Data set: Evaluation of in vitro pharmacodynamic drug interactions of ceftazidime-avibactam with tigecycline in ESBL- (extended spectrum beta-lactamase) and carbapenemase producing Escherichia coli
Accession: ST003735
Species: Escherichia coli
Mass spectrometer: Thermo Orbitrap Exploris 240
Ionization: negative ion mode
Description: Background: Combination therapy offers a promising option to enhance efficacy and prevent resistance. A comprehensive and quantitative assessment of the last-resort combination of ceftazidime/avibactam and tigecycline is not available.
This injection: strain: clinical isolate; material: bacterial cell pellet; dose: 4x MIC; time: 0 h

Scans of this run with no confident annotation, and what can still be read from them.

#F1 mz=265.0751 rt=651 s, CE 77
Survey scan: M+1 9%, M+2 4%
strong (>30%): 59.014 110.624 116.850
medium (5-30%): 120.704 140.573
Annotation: Best ion formula, uncertain: C10H17O6S-. A better scan would help confirm this. Some main peaks are unassigned, so the spectrum may be mixed.

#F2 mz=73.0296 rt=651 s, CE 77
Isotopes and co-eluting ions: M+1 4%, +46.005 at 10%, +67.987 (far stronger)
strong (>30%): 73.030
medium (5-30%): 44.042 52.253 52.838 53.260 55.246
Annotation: The ion is C3H5O2-. A better scan would help confirm this.

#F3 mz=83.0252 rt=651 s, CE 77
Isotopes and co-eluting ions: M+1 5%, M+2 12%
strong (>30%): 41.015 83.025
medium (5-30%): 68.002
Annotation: C3H3N2O-; most likely C3H4N2O as [M-H]-. No structure assigned.
Candidates for C3H4N2O [M-H]-, with the chance of each: N-cyanoacetamide, CC(=O)NC#N (39%) | something else (61%)
Peak formulas, by exact mass: 68.002: C2N2O-• | 83.025: C3H3N2O- (precursor)

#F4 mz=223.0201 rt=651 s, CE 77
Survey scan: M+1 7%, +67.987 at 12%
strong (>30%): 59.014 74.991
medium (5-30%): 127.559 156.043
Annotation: Likely salt cluster ion: C6H9O6Na2-. A better scan would help confirm this.

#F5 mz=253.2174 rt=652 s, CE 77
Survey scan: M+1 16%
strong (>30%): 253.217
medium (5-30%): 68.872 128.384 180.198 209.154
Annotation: The ion is C16H29O2-. A better scan would help confirm this.

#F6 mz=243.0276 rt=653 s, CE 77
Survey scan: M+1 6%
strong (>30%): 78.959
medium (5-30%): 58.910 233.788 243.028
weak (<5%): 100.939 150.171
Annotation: C6H12O8P-; most likely C6H13O8P as [M-H]-. No structure assigned.
Candidates for C6H13O8P [M-H]-, with the chance of each: beta-fucose 1-phosphate, CC1OC(OP(=O)(O)O)C(O)C(O)C1O (28%) | CC1(O)OC(OP(=O)(O)O)C(O)CC1O (3%) | something else (69%)
Peak formulas, by exact mass: 78.959: O3P- | 243.028: C6H12O8P- (precursor)

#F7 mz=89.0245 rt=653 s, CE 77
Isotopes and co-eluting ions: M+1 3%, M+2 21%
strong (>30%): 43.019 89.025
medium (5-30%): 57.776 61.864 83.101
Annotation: The ion is C3H5O3-. A better scan would help confirm this.
Peak formulas, by exact mass: 43.019: C2H3O- | 89.025: C3H5O3- (precursor)

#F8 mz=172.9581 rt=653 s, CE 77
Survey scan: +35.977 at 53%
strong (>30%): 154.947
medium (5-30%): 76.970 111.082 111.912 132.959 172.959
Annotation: Best ion formula, uncertain: C2H5O5S2-. A better scan would help confirm this.
Peak formulas, by exact mass: 76.970: CHO2S- | 154.947: C2H3O4S2- | 172.959: C2H5O5S2- (precursor)

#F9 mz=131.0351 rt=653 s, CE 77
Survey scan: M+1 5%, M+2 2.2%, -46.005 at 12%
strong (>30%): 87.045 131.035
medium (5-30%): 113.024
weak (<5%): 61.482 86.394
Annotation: The ion is C5H7O4-. Likely class: Fatty Acyls.
Peak formulas, by exact mass: 87.045: C4H7O2- | 113.024: C5H5O3- | 131.035: C5H7O4- (precursor)

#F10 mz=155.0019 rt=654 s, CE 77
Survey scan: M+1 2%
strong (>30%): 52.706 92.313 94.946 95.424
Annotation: The ion is C3H7O5S-. A better scan would help confirm this. Some main peaks are unassigned, so the spectrum may be mixed.

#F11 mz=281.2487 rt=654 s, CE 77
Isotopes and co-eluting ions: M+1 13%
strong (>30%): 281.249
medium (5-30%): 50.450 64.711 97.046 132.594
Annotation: The ion is C18H33O2-. A better scan would help confirm this.

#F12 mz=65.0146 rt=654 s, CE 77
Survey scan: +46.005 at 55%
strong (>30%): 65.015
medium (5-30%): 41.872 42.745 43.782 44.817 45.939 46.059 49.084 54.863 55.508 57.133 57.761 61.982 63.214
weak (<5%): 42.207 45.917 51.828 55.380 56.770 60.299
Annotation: C3HN2-; most likely C3H2N2 as [M-H]-. No structure assigned.

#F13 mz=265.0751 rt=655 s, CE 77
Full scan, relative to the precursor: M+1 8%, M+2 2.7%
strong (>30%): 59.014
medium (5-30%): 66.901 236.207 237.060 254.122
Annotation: Best ion formula, uncertain: C10H17O6S-. A better scan would help confirm this. Some main peaks are unassigned, so the spectrum may be mixed.

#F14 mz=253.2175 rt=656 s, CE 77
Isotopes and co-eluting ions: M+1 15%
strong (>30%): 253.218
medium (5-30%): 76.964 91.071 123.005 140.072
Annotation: The ion is C16H29O2-.

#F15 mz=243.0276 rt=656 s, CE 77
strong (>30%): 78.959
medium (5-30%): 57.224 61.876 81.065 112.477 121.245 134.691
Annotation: C6H12O8P-; most likely C6H13O8P as [M-H]-. No structure assigned. A better scan would help confirm this.
Candidates for C6H13O8P [M-H]-, with the chance of each: beta-fucose 1-phosphate, CC1OC(OP(=O)(O)O)C(O)C(O)C1O (16%) | something else (84%)
Peak formulas, by exact mass: 78.959: O3P-

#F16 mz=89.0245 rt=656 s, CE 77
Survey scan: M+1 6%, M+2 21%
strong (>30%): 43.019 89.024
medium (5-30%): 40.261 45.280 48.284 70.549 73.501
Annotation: The ion is C3H5O3-. A better scan would help confirm this.

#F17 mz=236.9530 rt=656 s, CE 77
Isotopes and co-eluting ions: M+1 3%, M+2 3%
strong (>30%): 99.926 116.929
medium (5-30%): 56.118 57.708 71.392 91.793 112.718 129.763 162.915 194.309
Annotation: Likely metal adduct ion.

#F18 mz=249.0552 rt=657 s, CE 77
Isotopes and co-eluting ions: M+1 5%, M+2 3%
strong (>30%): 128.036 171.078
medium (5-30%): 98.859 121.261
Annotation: [M-H]- of C8H14N2O5S; probably gamma-Glutamylcysteine, NC(CCC(=O)NC(CS)C(=O)O)C(=O)O or a near isomer. Likely class: Carboxylic acids and derivatives.
Candidates for C8H14N2O5S [M-H]-, with the chance of each: gamma-Glutamylcysteine, NC(CCC(=O)NC(CS)C(=O)O)C(=O)O (48%) | glutamylcysteine, NC(CCC(=O)O)C(=O)NC(CS)C(=O)O (14%) | Cys-Glu, NC(CS)C(=O)NC(CCC(=O)O)C(=O)O (9%) | something else (29%)
Peak formulas, by exact mass: 128.036: C5H6NO3- | 171.078: C7H11N2O3-

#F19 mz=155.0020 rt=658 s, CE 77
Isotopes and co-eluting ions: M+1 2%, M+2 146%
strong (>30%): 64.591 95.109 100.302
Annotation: Best ion formula, uncertain: C3H7O5S-. A better scan would help confirm this.

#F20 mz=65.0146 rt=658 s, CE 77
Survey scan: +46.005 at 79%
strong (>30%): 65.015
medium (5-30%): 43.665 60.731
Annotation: Best ion formula, uncertain: C3HN2-. A better scan would help confirm this.

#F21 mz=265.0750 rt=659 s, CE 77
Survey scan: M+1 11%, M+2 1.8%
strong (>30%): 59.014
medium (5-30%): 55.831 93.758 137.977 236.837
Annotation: Best ion formula, uncertain: C10H17O6S-. A better scan would help confirm this.
Peak formulas, by exact mass: 59.014: C2H3O2-

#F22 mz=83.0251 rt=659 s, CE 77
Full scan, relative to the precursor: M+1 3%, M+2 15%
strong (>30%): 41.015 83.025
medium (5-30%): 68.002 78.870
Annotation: C3H3N2O-; most likely C3H4N2O as [M-H]-. No structure assigned.
Candidates for C3H4N2O [M-H]-, with the chance of each: 1,3-Dihydroimidazol-2-one, O=c1[nH]cc[nH]1 (28%) | Cyanoacetamide, N#CCC(N)=O (4%) | something else (68%)
Peak formulas, by exact mass: 68.002: C2N2O-• | 83.025: C3H3N2O- (precursor)
